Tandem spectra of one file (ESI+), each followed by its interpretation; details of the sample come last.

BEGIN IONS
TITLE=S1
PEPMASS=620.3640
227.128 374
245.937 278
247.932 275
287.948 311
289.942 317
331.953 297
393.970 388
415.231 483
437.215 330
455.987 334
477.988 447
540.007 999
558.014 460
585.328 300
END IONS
Losses from the precursor: H2O + NH3 to 585.328. Composition C30H54NO12+; not identified further. A better scan would help confirm this. Much of the strong signal is not assigned to this ion. Elutes at 303 s.

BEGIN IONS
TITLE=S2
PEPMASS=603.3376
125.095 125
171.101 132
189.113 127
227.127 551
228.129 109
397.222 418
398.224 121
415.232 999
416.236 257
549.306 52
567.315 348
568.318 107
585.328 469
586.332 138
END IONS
Losses from the precursor: H2O to 585.328, 2 H2O to 567.315. Assigned ions: 415.232 C21H35O8+, 227.127 C12H19O4+. Tentative composition C30H51O12+. Elutes at 304 s.

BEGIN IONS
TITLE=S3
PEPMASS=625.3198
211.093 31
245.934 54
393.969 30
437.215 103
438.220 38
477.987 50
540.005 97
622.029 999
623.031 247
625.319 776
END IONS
Tentative composition C30H50NaO12+. This ion alone may not settle the call. Much of the strong signal is not assigned to this ion. Elutes at 304 s.

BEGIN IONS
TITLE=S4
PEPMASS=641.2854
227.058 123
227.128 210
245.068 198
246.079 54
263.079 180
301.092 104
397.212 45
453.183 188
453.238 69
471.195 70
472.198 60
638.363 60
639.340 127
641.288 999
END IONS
Formula: undetermined. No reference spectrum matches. Elutes at 304 s.

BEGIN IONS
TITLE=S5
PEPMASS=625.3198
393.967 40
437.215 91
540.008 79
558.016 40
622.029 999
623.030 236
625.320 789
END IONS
Tentative composition C30H50NaO12+. This ion alone may not settle the call. Much of the strong signal is not assigned to this ion. Elutes at 305 s.

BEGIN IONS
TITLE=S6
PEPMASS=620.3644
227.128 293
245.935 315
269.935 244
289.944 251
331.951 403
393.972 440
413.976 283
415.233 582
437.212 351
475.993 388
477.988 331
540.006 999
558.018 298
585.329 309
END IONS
Composition C30H54NO12+; not identified further. A better scan would help confirm this. Much of the strong signal is not assigned to this ion. Elutes at 305 s.

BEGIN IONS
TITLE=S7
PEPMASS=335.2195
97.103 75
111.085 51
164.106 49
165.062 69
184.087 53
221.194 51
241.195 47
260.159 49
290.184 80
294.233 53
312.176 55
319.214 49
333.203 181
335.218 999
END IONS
Tentative composition C18H32NaO4+. Elutes at 307 s.

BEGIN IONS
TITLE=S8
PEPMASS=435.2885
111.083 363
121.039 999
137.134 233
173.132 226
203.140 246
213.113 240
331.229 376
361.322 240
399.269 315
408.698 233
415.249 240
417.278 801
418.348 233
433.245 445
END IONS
Losses from the precursor: H2O to 417.278. Small ions: 173.132 C13H17+. Formula: undetermined. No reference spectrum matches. Elutes at 308 s.

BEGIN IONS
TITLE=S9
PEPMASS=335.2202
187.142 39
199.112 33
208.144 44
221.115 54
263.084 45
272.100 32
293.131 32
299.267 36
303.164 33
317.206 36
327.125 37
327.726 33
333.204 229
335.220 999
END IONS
Tentative composition C18H32NaO4+. A better scan would help confirm this. Elutes at 310 s.

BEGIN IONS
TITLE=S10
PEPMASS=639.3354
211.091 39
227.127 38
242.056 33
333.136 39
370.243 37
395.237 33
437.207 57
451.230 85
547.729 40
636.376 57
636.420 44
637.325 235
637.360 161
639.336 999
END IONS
Tentative composition C31H52NaO12+. A better scan would help confirm this. Elutes at 314 s.

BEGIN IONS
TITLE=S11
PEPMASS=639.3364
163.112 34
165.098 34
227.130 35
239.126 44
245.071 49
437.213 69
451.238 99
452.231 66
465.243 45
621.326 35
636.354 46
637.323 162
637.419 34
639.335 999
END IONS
Losses from the precursor: H2O to 621.326. Tentative composition C31H52NaO12+. A better scan would help confirm this. Elutes at 315 s.

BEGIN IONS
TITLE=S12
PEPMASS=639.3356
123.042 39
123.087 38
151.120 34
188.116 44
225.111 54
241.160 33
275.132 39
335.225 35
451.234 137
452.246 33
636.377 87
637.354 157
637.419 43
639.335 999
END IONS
Tentative composition C31H52NaO12+. A better scan would help confirm this. Elutes at 316 s.

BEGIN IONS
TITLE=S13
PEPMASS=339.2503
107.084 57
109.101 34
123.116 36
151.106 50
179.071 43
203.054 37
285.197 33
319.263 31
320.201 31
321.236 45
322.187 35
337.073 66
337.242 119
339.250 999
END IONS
Tentative composition C18H36NaO4+. A better scan would help confirm this. Elutes at 317 s.

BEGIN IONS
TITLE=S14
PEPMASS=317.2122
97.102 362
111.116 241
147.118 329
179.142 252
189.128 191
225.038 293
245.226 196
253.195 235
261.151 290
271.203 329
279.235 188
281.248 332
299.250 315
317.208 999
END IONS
Losses from the precursor: CH2O2 + H2O to 253.195. Small ions: 111.116 C8H15+. Formula: undetermined. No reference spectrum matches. Elutes at 318 s.

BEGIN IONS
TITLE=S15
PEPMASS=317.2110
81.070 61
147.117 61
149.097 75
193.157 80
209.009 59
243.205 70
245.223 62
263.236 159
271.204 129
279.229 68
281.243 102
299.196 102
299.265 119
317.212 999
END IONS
Losses from the precursor: CH2O2 to 271.204. Assigned ions: 271.204 C19H27O+, 147.117 C11H15+, 81.070 C6H9+. Composition C20H29O3+; not identified further. Elutes at 320 s.

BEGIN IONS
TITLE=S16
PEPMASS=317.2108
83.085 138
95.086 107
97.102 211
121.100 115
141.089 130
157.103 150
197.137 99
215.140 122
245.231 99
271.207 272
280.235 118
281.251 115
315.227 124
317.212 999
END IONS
Small ions: 95.086 C7H11+, 83.085 C6H11+. Formula: undetermined. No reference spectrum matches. Elutes at 321 s.

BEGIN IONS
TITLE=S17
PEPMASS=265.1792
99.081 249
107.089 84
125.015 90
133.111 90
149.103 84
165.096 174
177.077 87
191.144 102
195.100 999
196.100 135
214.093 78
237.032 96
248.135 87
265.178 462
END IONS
Composition C16H25O3+; not identified further. A better scan would help confirm this. Elutes at 323 s.

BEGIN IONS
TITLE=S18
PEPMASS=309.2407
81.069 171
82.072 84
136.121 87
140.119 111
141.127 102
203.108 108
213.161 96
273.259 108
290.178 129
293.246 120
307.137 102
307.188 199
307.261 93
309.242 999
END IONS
Small ions: 81.069 C6H9+. Formula: undetermined. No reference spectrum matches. Elutes at 323 s.

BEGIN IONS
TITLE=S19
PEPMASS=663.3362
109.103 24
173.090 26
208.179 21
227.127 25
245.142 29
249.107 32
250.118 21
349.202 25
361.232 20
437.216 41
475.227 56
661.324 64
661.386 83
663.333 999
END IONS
Tentative composition C33H52NaO12+. A better scan would help confirm this. Elutes at 324 s.

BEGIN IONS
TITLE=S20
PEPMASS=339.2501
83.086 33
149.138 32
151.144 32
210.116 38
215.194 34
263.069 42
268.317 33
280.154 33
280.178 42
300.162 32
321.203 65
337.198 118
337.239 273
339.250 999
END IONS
Tentative composition C18H36NaO4+. A better scan would help confirm this. Elutes at 324 s.

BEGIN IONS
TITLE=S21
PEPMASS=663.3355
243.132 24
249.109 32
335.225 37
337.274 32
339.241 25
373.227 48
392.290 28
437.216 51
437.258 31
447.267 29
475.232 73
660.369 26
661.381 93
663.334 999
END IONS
Tentative composition C33H52NaO12+. A better scan would help confirm this. Elutes at 325 s.

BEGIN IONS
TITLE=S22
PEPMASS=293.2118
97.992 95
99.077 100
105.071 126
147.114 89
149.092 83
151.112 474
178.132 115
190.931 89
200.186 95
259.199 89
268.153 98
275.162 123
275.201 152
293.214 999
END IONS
Losses from the precursor: H2O to 275.201. Small ions: 151.112 C10H15O+. Formula candidates: C18H29O3+, score 0.29. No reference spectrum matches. Elutes at 327 s.

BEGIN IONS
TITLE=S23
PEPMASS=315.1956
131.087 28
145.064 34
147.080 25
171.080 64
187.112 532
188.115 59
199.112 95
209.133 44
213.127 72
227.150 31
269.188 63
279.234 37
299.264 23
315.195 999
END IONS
[M+H]+ of C20H26O3; a weak lead is CC(C)c1ccc2c(c1)C(=O)CC1C(C)(C(=O)O)CCCC21C or something close to it. A better scan would help confirm this. Elutes at 327 s.
Structure candidates for C20H26O3 [M+H]+, most likely first: CC(C)c1ccc2c(c1)C(=O)CC1C(C)(C(=O)O)CCCC21C, p=0.38; CC(C)c1ccc2c(c1)C(=O)CC1C(C)(OC=O)CCCC21C, p=0.16; other, p=0.46

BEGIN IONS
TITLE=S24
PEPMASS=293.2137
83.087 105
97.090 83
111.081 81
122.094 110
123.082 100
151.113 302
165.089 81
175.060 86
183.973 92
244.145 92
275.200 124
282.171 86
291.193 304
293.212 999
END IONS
Formula: undetermined. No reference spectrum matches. Elutes at 328 s.

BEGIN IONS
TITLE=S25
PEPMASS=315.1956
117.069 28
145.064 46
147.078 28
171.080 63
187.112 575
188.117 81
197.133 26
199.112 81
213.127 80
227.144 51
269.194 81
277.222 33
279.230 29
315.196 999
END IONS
[M+H]+ of C20H26O3; a weak lead is CC(C)c1ccc2c(c1)C(=O)CC1C(C)(C(=O)O)CCCC21C or something close to it. A better scan would help confirm this. Elutes at 328 s.
Structure candidates for C20H26O3 [M+H]+, most likely first: CC(C)c1ccc2c(c1)C(=O)CC1C(C)(C(=O)O)CCCC21C, p=0.39; CC(C)c1ccc2c(c1)C(=O)C(O)C1C(C)(C=O)CCCC21C, p=0.03; other, p=0.58

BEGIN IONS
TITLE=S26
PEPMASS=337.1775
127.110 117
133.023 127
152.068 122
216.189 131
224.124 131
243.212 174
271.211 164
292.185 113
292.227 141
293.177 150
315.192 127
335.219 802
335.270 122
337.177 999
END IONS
Composition C20H26NaO3+; not identified further. This ion alone may not settle the call. Elutes at 328 s.

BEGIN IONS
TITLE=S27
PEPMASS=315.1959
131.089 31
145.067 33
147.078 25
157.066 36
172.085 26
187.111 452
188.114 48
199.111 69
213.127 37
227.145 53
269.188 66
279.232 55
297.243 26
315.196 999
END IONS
[M+H]+ of C20H26O3; a weak lead is CC(C)c1ccc2c(c1)C(=O)CC1C(C)(C(=O)O)CCCC21C or something close to it. A better scan would help confirm this. Elutes at 329 s.
Structure candidates for C20H26O3 [M+H]+, most likely first: CC(C)c1ccc2c(c1)C(=O)CC1C(C)(C(=O)O)CCCC21C, p=0.39; CC(C)c1ccc2c(c1)C(=O)CC1C(C)(OC=O)CCCC21C, p=0.05; other, p=0.56

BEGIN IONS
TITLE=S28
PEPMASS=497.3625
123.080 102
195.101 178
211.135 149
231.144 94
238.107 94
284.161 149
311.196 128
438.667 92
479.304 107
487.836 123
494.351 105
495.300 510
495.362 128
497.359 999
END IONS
Fragment formulas: 195.101 C11H15O3+, 123.080 C8H11O+. Tentative composition C32H49O4+. Elutes at 330 s.

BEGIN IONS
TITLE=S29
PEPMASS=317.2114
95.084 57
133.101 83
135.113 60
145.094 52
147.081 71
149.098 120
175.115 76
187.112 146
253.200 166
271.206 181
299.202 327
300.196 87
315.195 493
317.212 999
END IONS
Losses from the precursor: CH2O2 to 271.206. Assigned ions: 271.206 C19H27O+, 187.112 C13H15O+, 133.101 C10H13+. Ion C20H29O3+, likely [M+H]+ of C20H28O3; structure open. Elutes at 333 s.
